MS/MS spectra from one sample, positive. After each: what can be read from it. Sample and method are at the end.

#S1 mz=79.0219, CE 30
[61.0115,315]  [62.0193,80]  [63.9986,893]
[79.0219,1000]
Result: Best ion formula, uncertain: C2H7OS+. It comes off at 14.5 min.
Peak formulas, by exact mass: 79.0219 precursor; 61.0115 C2H5S+ (H2O lost)
Ranked candidates for C2H6OS [M+H]+: Dimethyl sulfoxide, C[S+](C)[O-], p=0.41; 2-Mercaptoethanol, OCCS, p=0.04; not listed, p=0.55

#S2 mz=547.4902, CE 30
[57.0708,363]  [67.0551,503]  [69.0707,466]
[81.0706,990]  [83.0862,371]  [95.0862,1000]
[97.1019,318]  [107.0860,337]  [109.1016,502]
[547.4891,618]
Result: Ranked ion formulas (unconfirmed): C36H67OS+ 0.42. By mass alone: 109.1016 C8H13+, 107.0860 C8H11+, 97.1019 C7H13+, 95.0862 C7H11+, 83.0862 C6H11+, 81.0706 C6H9+, 69.0707 C5H9+, 67.0551 C5H7+, 57.0708 C4H9+. It comes off at 14.5 min.

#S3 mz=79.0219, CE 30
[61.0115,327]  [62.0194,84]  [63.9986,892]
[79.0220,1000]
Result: Best ion formula, uncertain: C2H7OS+. It comes off at 14.6 min.
Peak formulas, by exact mass: 79.0220 precursor; 61.0115 C2H5S+ (H2O lost)
Ranked candidates for C2H6OS [M+H]+: Dimethyl sulfoxide, C[S+](C)[O-], p=0.41; 2-Mercaptoethanol, OCCS, p=0.04; not listed, p=0.55

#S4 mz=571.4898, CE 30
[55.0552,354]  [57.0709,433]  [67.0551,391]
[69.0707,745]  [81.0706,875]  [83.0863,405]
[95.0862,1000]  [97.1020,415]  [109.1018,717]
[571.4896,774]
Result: By mass alone: 109.1018 C8H13+, 97.1020 C7H13+, 95.0862 C7H11+, 83.0863 C6H11+, 81.0706 C6H9+, 69.0707 C5H9+, 67.0551 C5H7+. It comes off at 14.6 min.

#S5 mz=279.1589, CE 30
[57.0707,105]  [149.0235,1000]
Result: Tentatively Dibutyl phthalate, CCCCOC(=O)c1ccccc1C(=O)OCCCC or a related isomer (C16H22O4, [M+H]+). Likely class: Benzene and substituted derivatives. It comes off at 14.6 min.
Peak formulas, by exact mass: 149.0235 C8H5O3+ (C8H18O lost); 57.0707 C4H9+
Ranked candidates for C16H22O4 [M+H]+: Dibutyl phthalate, CCCCOC(=O)c1ccccc1C(=O)OCCCC, p=0.68; Diisobutyl phthalate, CC(C)COC(=O)c1ccccc1C(=O)OCC(C)C, p=0.09; not listed, p=0.23

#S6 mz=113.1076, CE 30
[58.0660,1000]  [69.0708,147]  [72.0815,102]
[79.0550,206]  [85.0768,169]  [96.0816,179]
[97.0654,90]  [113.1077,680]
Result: C6H13N2+; most likely C6H12N2 as [M+H]+. No structure assigned. It comes off at 14.7 min.
Peak formulas, by exact mass: 113.1077 precursor; 96.0816 C6H10N+ (NH3 lost); 85.0768 C4H9N2+ (C2H4 lost); 72.0815 C4H10N+ (C2H3N lost); 69.0708 C5H9+ (CH4N2 lost); 58.0660 C3H8N+ (C3H5N lost)

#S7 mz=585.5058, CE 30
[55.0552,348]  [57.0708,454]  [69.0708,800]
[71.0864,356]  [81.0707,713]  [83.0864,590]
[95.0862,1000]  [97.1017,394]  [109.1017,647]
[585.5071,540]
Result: By mass alone: 109.1017 C8H13+, 97.1017 C7H13+, 95.0862 C7H11+, 83.0864 C6H11+, 81.0707 C6H9+, 71.0864 C5H11+, 69.0708 C5H9+. It comes off at 14.7 min.

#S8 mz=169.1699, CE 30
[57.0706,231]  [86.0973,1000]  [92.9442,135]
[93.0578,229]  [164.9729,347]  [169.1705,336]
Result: C10H21N2+; most likely C10H20N2 as [M+H]+. No structure assigned. It comes off at 14.7 min.
Peak formulas, by exact mass: 169.1705 precursor; 86.0973 C5H12N+ (C5H9N lost); 57.0706 C4H9+ (C6H12N2 lost)
Ranked candidates for C10H20N2 [M+H]+: 4-Piperidinopiperidine, C1CCN(C2CCNCC2)CC1, p=0.27; 3-amino-4,4-dimethyl-2-propan-2-ylpentanenitrile, CC(C)C(C#N)C(N)C(C)(C)C, p=0.03; 2-(tert-butylamino)-3,3-dimethylbutanenitrile, CC(C)(C)NC(C#N)C(C)(C)C, p=0.03; not listed, p=0.67

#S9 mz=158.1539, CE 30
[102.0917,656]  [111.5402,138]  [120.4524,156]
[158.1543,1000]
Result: The ion is C9H20NO+. This scan alone may not settle the call. The spectrum may be mixed. It comes off at 14.7 min.
Peak formulas, by exact mass: 158.1543 precursor; 102.0917 C5H12NO+ (C4H8 lost)
Ranked candidates for C9H19NO [M+H]+: N,N-dibutylformamide, CCCCN(C=O)CCCC, p=0.42; not listed, p=0.58

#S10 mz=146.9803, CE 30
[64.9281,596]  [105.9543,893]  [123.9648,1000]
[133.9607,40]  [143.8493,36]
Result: Likely inorganic or metal-containing ion. It comes off at 14.7 min.

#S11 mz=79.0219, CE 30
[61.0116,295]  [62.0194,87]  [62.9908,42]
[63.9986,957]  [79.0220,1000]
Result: Best ion formula, uncertain: C2H7OS+. It comes off at 14.7 min.
Peak formulas, by exact mass: 79.0220 precursor; 62.9908 CH3OS+ (CH4 lost); 61.0116 C2H5S+ (H2O lost)
Ranked candidates for C2H6OS [M+H]+: Dimethyl sulfoxide, C[S+](C)[O-], p=0.41; 2-Mercaptoethanol, OCCS, p=0.04; not listed, p=0.55

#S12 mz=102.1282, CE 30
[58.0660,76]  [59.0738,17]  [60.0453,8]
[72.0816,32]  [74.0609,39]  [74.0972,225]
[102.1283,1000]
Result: Likely Triethylamine, CCN(CC)CC (C6H15N, [M+H]+). Likely class: Organonitrogen compounds. It comes off at 14.8 min.
Peak formulas, by exact mass: 102.1283 precursor; 74.0972 C4H12N+ (C2H4 lost); 72.0816 C4H10N+ (C2H6 lost); 58.0660 C3H8N+ (C3H8 lost)
Ranked candidates for C6H15N [M+H]+: Triethylamine, CCN(CC)CC, p=0.76; not listed, p=0.24

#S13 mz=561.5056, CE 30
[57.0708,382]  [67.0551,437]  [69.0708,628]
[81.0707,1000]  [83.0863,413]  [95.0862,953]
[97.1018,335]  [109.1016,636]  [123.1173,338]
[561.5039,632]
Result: By mass alone: 123.1173 C9H15+, 109.1016 C8H13+, 97.1018 C7H13+, 95.0862 C7H11+, 83.0863 C6H11+, 81.0707 C6H9+, 69.0708 C5H9+, 67.0551 C5H7+. It comes off at 14.8 min.

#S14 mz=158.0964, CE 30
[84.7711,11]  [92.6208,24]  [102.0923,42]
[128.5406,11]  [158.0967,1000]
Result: Best ion formula, uncertain: C11H12N+. This scan alone may not settle the call. It comes off at 14.8 min.

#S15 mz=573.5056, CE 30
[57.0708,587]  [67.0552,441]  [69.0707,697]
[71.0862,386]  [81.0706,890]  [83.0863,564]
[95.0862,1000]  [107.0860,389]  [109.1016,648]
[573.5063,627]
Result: By mass alone: 109.1016 C8H13+, 107.0860 C8H11+, 95.0862 C7H11+, 83.0863 C6H11+, 81.0706 C6H9+, 71.0862 C5H11+, 69.0707 C5H9+. It comes off at 14.8 min.

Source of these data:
Source: Homo sapiens
Acquired on: Thermo Q Exactive Orbitrap
Run details: treatment: normoxia (control); time: 24 h; strain: 5637 bladder cancer cell line; material: cultured cells; method: positive mode, reversed phase; chromatography: Reversed phase; Acquity UPLC HSS T3 (150 x 2.1mm,1.8um)
Title: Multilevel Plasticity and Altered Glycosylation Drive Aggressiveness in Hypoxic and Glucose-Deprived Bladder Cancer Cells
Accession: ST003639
